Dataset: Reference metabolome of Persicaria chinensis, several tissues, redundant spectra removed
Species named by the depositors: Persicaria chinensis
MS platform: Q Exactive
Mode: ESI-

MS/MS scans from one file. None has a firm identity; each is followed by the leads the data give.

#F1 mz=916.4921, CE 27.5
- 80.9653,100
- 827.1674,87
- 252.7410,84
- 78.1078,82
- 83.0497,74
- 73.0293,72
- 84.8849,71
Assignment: C45H74NO18-; most likely C43H71NO16 as [M+CH3COO]-. No structure assigned. Much of the strong signal is not assigned to this ion.

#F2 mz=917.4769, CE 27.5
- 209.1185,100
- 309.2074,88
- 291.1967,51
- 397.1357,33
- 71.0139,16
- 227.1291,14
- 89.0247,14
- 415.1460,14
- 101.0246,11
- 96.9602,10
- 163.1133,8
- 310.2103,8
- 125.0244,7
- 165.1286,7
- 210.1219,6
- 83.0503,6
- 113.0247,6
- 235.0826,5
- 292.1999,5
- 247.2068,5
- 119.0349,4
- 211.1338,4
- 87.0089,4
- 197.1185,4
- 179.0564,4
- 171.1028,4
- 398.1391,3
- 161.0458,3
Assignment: Low-mass fragments fit 165.1286 C11H17O-, 163.1133 C11H15O-, 125.0244 C6H5O3-, 113.0247 C5H5O3-, 101.0246 C4H5O3-, 89.0247 C3H5O3-, 83.0503 C5H7O-, 71.0139 C3H3O2-. No confident formula. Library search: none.

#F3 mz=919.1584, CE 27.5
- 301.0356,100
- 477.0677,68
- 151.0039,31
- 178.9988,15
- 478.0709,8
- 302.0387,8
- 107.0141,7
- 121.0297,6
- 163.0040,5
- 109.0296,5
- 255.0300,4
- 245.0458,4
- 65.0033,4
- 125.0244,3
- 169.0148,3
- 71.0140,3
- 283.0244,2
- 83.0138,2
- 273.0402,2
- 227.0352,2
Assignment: Tentative composition C43H35O23-.
Annotated peaks: 109.0296: C6H5O2-; 121.0297: C7H5O2-; 301.0356: C15H9O7-; 477.0677: C21H17O13-

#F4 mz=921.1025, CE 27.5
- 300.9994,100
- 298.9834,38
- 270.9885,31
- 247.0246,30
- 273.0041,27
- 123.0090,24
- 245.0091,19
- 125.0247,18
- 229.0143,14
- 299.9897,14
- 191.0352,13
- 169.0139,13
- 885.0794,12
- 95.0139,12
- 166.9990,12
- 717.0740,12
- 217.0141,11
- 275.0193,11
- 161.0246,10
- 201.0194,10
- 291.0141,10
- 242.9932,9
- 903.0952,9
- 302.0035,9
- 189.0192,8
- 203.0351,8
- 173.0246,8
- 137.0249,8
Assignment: Tentative composition C41H29O25-.
Annotated peaks: 95.0139: C5H3O2-; 125.0247: C6H5O3-; 137.0249: C7H5O3-; 161.0246: C9H5O3-; 169.0139: C7H5O5-; 191.0352: C10H7O4-; 203.0351: C11H7O4-; 247.0246: C12H7O6-; 275.0193: C13H7O7-; 291.0141: C13H7O8-; 717.0740: C34H21O18-; 885.0794: C41H25O23- loss of 2 H2O

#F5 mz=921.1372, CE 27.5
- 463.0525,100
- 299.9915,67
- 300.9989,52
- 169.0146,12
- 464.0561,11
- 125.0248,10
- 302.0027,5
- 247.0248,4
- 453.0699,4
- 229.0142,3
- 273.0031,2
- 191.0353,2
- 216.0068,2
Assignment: Tentative composition C42H33O24-.
Annotated peaks: 125.0248: C6H5O3-; 169.0146: C7H5O5-; 247.0248: C12H7O6-; 463.0525: C20H15O13-

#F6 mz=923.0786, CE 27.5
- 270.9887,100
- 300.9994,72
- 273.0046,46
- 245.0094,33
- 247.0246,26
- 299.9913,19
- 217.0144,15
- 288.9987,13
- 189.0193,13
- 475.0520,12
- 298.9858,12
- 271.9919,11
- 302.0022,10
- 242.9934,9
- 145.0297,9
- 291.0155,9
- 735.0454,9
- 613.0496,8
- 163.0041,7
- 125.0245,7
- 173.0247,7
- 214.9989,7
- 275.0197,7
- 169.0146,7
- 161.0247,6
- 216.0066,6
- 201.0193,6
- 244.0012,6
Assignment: Tentative composition C40H27O26-. Likely class: Tannins.
Annotated peaks: 125.0245: C6H5O3-; 145.0297: C9H5O2-; 161.0247: C9H5O3-; 169.0146: C7H5O5-; 247.0246: C12H7O6-; 275.0197: C13H7O7-; 291.0155: C13H7O8-; 475.0520: C21H15O13-; 613.0496: C27H17O17-

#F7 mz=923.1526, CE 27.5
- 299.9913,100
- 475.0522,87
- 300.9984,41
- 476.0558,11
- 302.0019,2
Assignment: Tentative composition C42H35O24-. Likely class: Tannins.
Annotated peaks: 475.0522: C21H15O13-

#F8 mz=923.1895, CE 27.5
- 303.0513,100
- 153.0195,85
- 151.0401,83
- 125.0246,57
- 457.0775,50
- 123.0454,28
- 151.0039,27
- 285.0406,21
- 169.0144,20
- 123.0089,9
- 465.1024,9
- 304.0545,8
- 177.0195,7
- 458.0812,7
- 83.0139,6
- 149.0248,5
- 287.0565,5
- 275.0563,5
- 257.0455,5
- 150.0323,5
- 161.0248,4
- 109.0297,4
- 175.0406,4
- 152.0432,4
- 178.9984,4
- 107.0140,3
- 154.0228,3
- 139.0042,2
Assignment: Tentative composition C43H39O23-.
Annotated peaks: 83.0139: C4H3O2-; 123.0454: C7H7O2-; 125.0246: C6H5O3-; 149.0248: C8H5O3-; 151.0401: C8H7O3-; 153.0195: C7H5O4-; 161.0248: C9H5O3-; 169.0144: C7H5O5-; 177.0195: C9H5O4-; 257.0455: C14H9O5-; 275.0563: C14H11O6-; 285.0406: C15H9O6-; 287.0565: C15H11O6-; 303.0513: C15H11O7-; 457.0775: C22H17O11-
